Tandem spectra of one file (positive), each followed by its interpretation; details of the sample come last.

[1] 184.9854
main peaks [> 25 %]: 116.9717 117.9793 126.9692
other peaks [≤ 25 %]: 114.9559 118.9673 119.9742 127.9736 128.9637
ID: Reads as inorganic or metal-containing ion. Estimated probability 0.80. RT 12.1 min.

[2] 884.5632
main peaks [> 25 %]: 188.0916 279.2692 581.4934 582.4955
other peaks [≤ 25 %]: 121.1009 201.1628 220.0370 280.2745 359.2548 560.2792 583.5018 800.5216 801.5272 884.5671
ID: Ion C47H83NO12P+, likely [M+H]+ of C47H82NO12P; structure open. Estimated probability 0.77. RT 10.3 min.
Candidates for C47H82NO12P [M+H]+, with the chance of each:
- 17% CCC=CCC=CCC=CCC=CCC=CCCCC(=O)OC(COC=CCCCCCCCCCCCCCC)COP(=O)(O)OCCNCC1(O)OCC(O)C(O)C1O (in silico)
- 83% something else
Peaks:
- 121.1009: C9H13+
- 188.0916: C8H14NO4+
- 220.0370: C7H11NO5P+
- 279.2692: C19H35O+
- 800.5216: C46H75NO8P+ (loss of CH8O4)
- 801.5272: C43H78O11P+ (loss of C4H5NO)
- 884.5671: C47H83NO12P+ (precursor)

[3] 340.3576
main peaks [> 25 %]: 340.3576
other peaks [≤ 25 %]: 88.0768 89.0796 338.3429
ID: Ion formula probably C22H46NO+. RT 10.0 min.

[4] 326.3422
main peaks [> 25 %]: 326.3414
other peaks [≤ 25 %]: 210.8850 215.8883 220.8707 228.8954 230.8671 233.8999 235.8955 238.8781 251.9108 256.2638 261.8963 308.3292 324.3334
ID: Ion formula probably C21H44NO+. A better scan would help confirm this. RT 10.4 min.

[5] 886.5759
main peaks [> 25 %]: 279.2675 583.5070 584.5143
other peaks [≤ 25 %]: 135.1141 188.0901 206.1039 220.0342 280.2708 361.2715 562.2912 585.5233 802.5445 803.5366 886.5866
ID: Tentatively CCCCCC=CCC=CCC=CCC=CCCCC(=O)OC(COC=CCCCCCCCCCCCCCC)COP(=O)(O)OCCNCC1(O)OCC(O)C(O)C1O or a related isomer (C47H84NO12P, [M+H]+). Likely class: Glycerophospholipids. Estimated probability 0.67. RT 10.8 min.
Candidates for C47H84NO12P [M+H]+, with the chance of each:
- 67% CCCCCC=CCC=CCC=CCC=CCCCC(=O)OC(COC=CCCCCCCCCCCCCCC)COP(=O)(O)OCCNCC1(O)OCC(O)C(O)C1O
- 33% something else
Peaks:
- 279.2675: C19H35O+
- 562.2912: C27H47O10P+•
- 583.5070: C39H67O3+
- 584.5143: C35H71NO3P+
- 585.5233: C39H69O3+
- 886.5866: C47H85NO12P+ (precursor)

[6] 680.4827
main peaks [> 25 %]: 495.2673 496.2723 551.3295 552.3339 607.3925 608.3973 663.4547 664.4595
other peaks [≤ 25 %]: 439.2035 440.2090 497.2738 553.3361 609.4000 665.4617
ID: [M+NH4]+ of C42H63O4P, probably Tris(2,4-di-tert-butylphenyl)phosphate, CC(C)(C)c1ccc(OP(=O)(Oc2ccc(C(C)(C)C)cc2C(C)(C)C)Oc2ccc(C(C)(C)C)cc2C(C)(C)C)c(C(C)(C)C)c1. Likely class: Organic phosphoric acids and derivatives. Estimated probability 0.80. RT 11.8 min.
Candidates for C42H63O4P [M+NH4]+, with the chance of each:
- 80% Tris(2,4-di-tert-butylphenyl)phosphate, CC(C)(C)c1ccc(OP(=O)(Oc2ccc(C(C)(C)C)cc2C(C)(C)C)Oc2ccc(C(C)(C)C)cc2C(C)(C)C)c(C(C)(C)C)c1
- 20% something else
Peaks:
- 439.2035: C26H32O4P+
- 495.2673: C30H40O4P+
- 551.3295: C34H48O4P+
- 607.3925: C38H56O4P+ (loss of C4H11N)
- 663.4547: C42H64O4P+ (loss of NH3)
- 664.4595: C42H65O4P+•

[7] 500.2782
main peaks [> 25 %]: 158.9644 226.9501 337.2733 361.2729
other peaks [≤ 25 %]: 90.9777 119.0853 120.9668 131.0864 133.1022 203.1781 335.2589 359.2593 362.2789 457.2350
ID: Tentatively the lipid LPE 18:2 (C23H44NO7P, [M+Na]+). Estimated probability 0.56. RT 13.2 min.
Peaks:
- 119.0853: C9H11+
- 131.0864: C10H11+
- 133.1022: C10H13+
- 335.2589: C21H35O3+
- 361.2729: C21H38NaO3+
- 457.2350: C21H39NaO7P+ (loss of C2H5N)

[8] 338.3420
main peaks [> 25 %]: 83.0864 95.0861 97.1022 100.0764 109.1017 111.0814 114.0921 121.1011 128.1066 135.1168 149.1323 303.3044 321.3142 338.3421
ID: Ion C22H44NO+, likely [M+H]+ of C22H43NO; structure open. Likely class: Fatty Acyls. Estimated probability 0.97. RT 9.7 min.
Peaks:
- 83.0864: C6H11+
- 95.0861: C7H11+
- 97.1022: C7H13+
- 100.0764: C5H10NO+
- 109.1017: C8H13+
- 111.0814: C7H11O+
- 114.0921: C6H12NO+
- 121.1011: C9H13+
- 128.1066: C7H14NO+
- 135.1168: C10H15+
- 149.1323: C11H17+
- 303.3044: C22H39+ (loss of H2O + NH3)
- 321.3142: C22H41O+ (loss of NH3)
- 338.3421: C22H44NO+ (precursor)

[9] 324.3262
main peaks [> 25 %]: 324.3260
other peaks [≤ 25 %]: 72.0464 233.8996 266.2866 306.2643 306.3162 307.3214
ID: Ion C21H42NO+, likely [M+H]+ of C21H41NO; structure open. Estimated probability 0.76. RT 9.6 min.
Peaks:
- 306.3162: C21H40N+ (loss of H2O)
- 324.3260: C21H42NO+ (precursor)

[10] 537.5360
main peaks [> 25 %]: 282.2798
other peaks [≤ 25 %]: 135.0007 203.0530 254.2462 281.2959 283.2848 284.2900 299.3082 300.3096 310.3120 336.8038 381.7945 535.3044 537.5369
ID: Tentatively N-[2-(hexadecanoylamino)ethyl]hexadecanamide, CCCCCCCCCCCCCCCC(=O)NCCNC(=O)CCCCCCCCCCCCCCC or a related isomer (C34H68N2O2, [M+H]+). A better scan would help confirm this. Estimated probability 0.62. RT 12.0 min.
Candidates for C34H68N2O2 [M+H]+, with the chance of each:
- 62% N-[2-(hexadecanoylamino)ethyl]hexadecanamide, CCCCCCCCCCCCCCCC(=O)NCCNC(=O)CCCCCCCCCCCCCCC
- 38% something else
Peaks:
- 281.2959: C18H37N2+
- 282.2798: C18H36NO+
- 537.5369: C34H69N2O2+ (precursor)

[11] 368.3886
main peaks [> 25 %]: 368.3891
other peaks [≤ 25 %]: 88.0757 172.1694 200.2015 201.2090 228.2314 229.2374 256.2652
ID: Ion C24H50NO+, likely [M+H]+ of C24H49NO; structure open. Likely class: Fatty Acyls. Estimated probability 0.97. RT 10.3 min.
Candidates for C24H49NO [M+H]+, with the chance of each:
- 18% N-dodecyldodecanamide, CCCCCCCCCCCCNC(=O)CCCCCCCCCCC
- 17% N-tetradecyldecanamide, CCCCCCCCCCCCCCNC(=O)CCCCCCCCC
- 7% N-octylhexadecanamide, CCCCCCCCCCCCCCCC(=O)NCCCCCCCC
- 58% something else
Peaks:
- 88.0757: C4H10NO+
- 172.1694: C10H22NO+
- 200.2015: C12H26NO+
- 228.2314: C14H30NO+
- 256.2652: C16H34NO+
- 368.3891: C24H50NO+ (precursor)

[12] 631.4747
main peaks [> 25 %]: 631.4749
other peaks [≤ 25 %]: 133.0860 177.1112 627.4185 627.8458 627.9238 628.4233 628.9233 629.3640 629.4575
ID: Ion formula probably C39H65O6+. The selected precursor is its M+2 isotope peak. RT 9.5 min.

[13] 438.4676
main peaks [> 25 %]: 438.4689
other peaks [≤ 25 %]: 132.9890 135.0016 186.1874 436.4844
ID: Ion formula probably C29H60NO+. A better scan would help confirm this. RT 11.8 min.

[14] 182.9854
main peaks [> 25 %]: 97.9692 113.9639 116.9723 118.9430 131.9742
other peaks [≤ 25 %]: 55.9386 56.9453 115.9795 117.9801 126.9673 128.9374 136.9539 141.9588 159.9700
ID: Reads as inorganic or metal-containing ion. Estimated probability 0.80. RT 13.3 min.

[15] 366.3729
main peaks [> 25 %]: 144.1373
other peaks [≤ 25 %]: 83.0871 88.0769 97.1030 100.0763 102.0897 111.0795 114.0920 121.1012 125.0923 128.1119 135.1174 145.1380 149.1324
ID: Ion formula C24H48NO+; adduct and structure open. A better scan would help confirm this. RT 10.3 min.

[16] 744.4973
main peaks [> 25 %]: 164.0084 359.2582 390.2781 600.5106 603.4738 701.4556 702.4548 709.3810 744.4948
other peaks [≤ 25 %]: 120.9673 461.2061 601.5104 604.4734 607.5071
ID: Ion formula probably C41H72NNaO7P+. Likely class: Glycerophospholipids. Estimated probability 0.55. RT 13.1 min.
Peaks:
- 164.0084: C2H8NNaO4P+
- 359.2582: C23H35O3+
- 461.2061: C23H35NaO6P+
- 607.5071: C39H68NaO3+
- 701.4556: C39H67NaO7P+ (loss of C2H5N)
- 744.4948: C41H72NNaO7P+ (precursor)

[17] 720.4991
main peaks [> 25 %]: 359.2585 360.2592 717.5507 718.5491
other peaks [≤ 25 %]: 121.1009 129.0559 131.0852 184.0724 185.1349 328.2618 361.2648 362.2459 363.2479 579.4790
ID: Ion formula probably C41H71NO7P+. A better scan would help confirm this. Much of the strong signal is not assigned to this ion. RT 10.2 min.

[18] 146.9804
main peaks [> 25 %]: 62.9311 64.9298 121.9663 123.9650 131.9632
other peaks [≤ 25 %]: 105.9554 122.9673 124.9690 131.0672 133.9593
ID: Reads as inorganic or metal-containing ion. Estimated probability 0.80. RT 13.2 min.

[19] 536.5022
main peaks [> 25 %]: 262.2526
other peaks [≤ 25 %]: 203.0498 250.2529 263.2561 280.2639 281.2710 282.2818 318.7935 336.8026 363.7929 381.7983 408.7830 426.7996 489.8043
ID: Ion formula probably C34H66NO3+. Another ion of the same compound would help confirm this. Estimated probability 0.82. RT 10.9 min.
Peaks:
- 250.2529: C17H32N+
- 262.2526: C18H32N+
- 280.2639: C18H34NO+

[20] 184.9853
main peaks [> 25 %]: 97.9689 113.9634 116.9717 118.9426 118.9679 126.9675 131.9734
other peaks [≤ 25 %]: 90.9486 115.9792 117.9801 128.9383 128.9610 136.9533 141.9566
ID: Reads as inorganic or metal-containing ion. Estimated probability 0.80. RT 13.3 min.

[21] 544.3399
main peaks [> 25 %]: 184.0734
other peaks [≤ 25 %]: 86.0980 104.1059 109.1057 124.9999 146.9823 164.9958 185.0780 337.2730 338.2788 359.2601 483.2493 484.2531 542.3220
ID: Probably LPC 20:4, C28H50NO7P, as [M+H]+. Estimated probability 0.72. RT 13.2 min.
Peaks:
- 184.0734: C5H15NO4P+
- 337.2730: C21H37O3+

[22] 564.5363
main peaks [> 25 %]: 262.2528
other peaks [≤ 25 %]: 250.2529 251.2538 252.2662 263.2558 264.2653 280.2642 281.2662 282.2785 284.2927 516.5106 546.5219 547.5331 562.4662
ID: Ion C36H70NO3+, likely [M+H]+ of C36H69NO3; structure open. Likely class: Sphingolipids. A better scan would help confirm this. Estimated probability 0.82. RT 11.5 min.
Peaks:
- 250.2529: C17H32N+
- 262.2528: C18H32N+
- 280.2642: C18H34NO+

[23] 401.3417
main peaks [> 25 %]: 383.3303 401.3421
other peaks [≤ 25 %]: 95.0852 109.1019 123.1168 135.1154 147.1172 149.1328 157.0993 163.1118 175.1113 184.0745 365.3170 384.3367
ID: Neutral losses: H2O to 383.3303. By mass alone: 149.1328 C11H17+, 147.1172 C11H15+, 123.1168 C9H15+, 109.1019 C8H13+, 95.0852 C7H11+. No confident formula. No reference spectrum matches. RT 9.5 min.

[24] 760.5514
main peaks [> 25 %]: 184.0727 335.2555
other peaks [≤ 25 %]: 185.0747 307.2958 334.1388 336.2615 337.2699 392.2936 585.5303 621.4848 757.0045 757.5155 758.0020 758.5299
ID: Ion formula probably C41H79NO9P+. A better scan would help confirm this. RT 10.4 min.

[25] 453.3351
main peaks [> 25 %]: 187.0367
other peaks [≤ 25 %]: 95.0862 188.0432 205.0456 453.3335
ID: Ion formula probably C28H46NaO3+. Estimated probability 0.58. RT 10.7 min.
Candidates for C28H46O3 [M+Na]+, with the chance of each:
- 11% Cc1c(O)cc2c(c1C=O)OC(C)(CCCC(C)CCCC(C)CCCC(C)C)CC2
- 10% Cc1cc(O)c(C=O)c2c1OC(C)(CCCC(C)CCCC(C)CCCC(C)C)CC2
- 6% CC(=O)c1c(O)ccc2c1OC(C)(CCCC(C)CCCC(C)CCCC(C)C)CC2
- 4% CC(=O)c1cc2c(cc1O)OC(C)(CCCC(C)CCCC(C)CCCC(C)C)CC2
- 69% something else
Peaks:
- 95.0862: C7H11+
- 187.0367: C9H8NaO3+
- 453.3335: C28H46NaO3+ (precursor)

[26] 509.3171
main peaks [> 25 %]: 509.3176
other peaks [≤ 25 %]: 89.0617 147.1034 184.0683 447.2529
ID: Ion formula C30H47NaO3P+; adduct and structure open. Another ion of the same compound would help confirm this. RT 10.0 min.

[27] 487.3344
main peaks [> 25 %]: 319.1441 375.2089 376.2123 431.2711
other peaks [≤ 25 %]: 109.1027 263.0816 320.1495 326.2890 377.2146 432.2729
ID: Ion C30H48O3P+, likely [M+H]+ of C30H47O3P; structure open. Likely class: Benzene and substituted derivatives. A better scan would help confirm this. Estimated probability 0.76. RT 10.0 min.
Candidates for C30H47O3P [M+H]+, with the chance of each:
- 10% CCP(=O)(Oc1ccc(C(C)(C)C)cc1C(C)(C)C)Oc1ccc(C(C)(C)C)cc1C(C)(C)C (in silico)
- 4% bis(2,4-ditert-butylphenyl) ethyl phosphite, CCOP(Oc1ccc(C(C)(C)C)cc1C(C)(C)C)Oc1ccc(C(C)(C)C)cc1C(C)(C)C
- 3% bis(2,4-ditert-butyl-6-methylphenyl) hydrogen phosphite, Cc1cc(C(C)(C)C)cc(C(C)(C)C)c1OP(O)Oc1c(C)cc(C(C)(C)C)cc1C(C)(C)C
- 83% something else
Peaks:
- 375.2089: C22H32O3P+
- 431.2711: C26H40O3P+ (loss of C4H8)

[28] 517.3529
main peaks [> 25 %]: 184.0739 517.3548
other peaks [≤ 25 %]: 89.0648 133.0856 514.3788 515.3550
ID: Candidate ion formulas, none certain: C31H49O6+, score 0.18. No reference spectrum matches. RT 9.6 min.

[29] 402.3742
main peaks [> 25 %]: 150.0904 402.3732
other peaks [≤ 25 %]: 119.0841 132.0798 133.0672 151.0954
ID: Ion formula probably C27H48NO+. A better scan would help confirm this. RT 10.5 min.

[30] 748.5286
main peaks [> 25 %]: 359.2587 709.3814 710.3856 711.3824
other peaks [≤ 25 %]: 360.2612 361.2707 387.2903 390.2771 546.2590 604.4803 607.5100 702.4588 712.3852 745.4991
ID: Ion formula C43H75NO7P+; adduct and structure open. Much of the strong signal is not assigned to this ion. RT 13.1 min.

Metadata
Source given for the study: food metagenome
MS platform: maXis
Material: Chicken_breast_raw
Extract: ethanol-water (19:1)
Method: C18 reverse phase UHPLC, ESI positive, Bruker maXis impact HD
Setting: solid material, frozen
Study: GFOP - Food - Beverage - Data set 1
MassIVE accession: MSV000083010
